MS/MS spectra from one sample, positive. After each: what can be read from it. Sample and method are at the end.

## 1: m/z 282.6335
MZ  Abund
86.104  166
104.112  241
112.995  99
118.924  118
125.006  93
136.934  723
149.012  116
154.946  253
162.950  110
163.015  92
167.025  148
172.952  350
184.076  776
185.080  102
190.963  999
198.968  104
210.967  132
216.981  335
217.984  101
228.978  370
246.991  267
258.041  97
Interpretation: Likely inorganic or metal-containing ion. A better scan would help confirm this. Estimated probability 0.78. Elutes at 439 s.

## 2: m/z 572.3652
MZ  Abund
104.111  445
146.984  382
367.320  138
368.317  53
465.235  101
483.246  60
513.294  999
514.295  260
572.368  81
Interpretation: Likely the lipid LPC 20:1 (C28H56NO7P, [M+Na]+). A better scan would help confirm this. Estimated probability 0.71. Elutes at 441 s.
Peak assignments: m/z 572.368 C28H56NNaO7P+ (precursor) | m/z 513.294 C25H47NaO7P+ | m/z 368.317 C22H42NO3+ | m/z 146.984 C4H4O4P+

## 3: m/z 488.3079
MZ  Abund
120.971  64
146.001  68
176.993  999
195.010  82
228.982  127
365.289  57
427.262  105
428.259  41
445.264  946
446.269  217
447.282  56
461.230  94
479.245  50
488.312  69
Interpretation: Composition C23H48NNaO6P+; not identified further. A better scan would help confirm this. Elutes at 441 s.

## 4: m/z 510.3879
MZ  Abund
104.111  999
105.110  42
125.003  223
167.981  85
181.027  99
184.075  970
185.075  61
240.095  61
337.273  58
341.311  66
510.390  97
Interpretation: Composition C26H57NO6P+; not identified further. A better scan would help confirm this. Elutes at 445 s.

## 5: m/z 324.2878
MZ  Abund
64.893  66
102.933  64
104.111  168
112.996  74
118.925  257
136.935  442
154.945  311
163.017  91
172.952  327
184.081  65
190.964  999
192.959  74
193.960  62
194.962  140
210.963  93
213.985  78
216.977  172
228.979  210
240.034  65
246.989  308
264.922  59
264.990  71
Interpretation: Composition C20H38NO2+; not identified further. A better scan would help confirm this. Much of the strong signal is not assigned to this ion. Elutes at 445 s.

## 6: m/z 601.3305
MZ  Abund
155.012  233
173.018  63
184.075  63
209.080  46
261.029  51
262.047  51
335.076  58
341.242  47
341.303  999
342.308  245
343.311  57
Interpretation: Tentative composition C27H54O12P+. A better scan would help confirm this. Elutes at 445 s.

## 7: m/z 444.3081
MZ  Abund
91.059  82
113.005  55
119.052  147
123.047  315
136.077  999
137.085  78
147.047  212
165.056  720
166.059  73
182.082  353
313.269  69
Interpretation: Composition C27H42NO4+; not identified further. A better scan would help confirm this. Much of the strong signal is not assigned to this ion. Elutes at 453 s.

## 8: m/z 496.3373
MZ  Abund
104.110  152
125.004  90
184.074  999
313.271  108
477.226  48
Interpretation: Composition C24H51NO7P+; not identified further. A better scan would help confirm this. Estimated probability 0.97. Elutes at 453 s.
Peak assignments: m/z 184.074 C5H15NO4P+

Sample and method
Species: Mus musculus
Acquired on: maXis 4G
Run details: extract: methanol-water (7:3); material: duodenum; treatment: PLT bile acid gavage
Project: Bile acids gavage experiment
Tags: bile acids, mice
